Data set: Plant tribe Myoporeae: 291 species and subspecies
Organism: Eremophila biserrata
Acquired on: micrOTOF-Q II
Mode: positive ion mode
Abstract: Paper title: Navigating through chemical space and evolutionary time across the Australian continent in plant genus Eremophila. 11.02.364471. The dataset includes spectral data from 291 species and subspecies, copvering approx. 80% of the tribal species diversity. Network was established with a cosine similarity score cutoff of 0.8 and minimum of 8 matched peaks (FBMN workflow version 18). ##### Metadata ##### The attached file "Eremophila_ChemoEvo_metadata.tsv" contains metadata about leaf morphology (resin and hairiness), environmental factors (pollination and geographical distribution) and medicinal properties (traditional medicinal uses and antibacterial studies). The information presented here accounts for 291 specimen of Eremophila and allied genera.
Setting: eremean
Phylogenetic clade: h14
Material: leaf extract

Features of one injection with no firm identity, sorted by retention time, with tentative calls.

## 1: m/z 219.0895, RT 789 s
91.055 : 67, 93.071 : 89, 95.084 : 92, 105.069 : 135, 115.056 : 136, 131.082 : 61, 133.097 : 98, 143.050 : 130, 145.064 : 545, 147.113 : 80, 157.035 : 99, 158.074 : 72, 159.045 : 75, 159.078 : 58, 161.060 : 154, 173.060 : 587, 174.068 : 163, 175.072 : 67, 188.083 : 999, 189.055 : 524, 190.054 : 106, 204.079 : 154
Probably not a sample metabolite as such: calcium adduct ion, CaC6H17N3O3+. (p = 0.70)

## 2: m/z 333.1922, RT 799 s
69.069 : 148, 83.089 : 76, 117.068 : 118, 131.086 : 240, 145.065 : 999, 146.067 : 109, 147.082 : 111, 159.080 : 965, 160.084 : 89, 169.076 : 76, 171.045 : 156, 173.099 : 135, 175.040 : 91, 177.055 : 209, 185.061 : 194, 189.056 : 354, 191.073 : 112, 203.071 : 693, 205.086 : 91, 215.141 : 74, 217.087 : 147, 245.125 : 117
Probably not a sample metabolite as such: calcium adduct ion, CaC13H31N3O4+. (p = 0.66)

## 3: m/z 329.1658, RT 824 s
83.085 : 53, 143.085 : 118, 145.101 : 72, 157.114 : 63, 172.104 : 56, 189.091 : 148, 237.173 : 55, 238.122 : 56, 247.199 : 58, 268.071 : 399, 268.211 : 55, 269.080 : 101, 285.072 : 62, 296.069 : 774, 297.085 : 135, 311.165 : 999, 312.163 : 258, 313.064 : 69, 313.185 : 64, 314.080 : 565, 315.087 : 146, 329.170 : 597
Likely metal adduct ion. (p = 0.57)

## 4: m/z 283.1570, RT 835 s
128.059 : 103, 129.070 : 206 <C10H9+>, 141.071 : 205 <C11H9+>, 142.076 : 146, 143.085 : 386 <C11H11+>, 144.091 : 260, 145.098 : 86, 155.085 : 999 <C12H11+>, 156.087 : 99, 157.104 : 307, 168.097 : 105, 169.104 : 227, 171.080 : 116 <C12H11O+>, 181.101 : 116 <C14H13+>, 183.118 : 202 <C14H15+>, 185.096 : 178 <C13H13O+ (loss of C2H10O4)>, 195.119 : 115, 197.129 : 190, 199.155 : 143, 223.113 : 95, 225.129 : 263, 243.138 : 96
Tentative composition C15H23O5+. (p = 0.60)
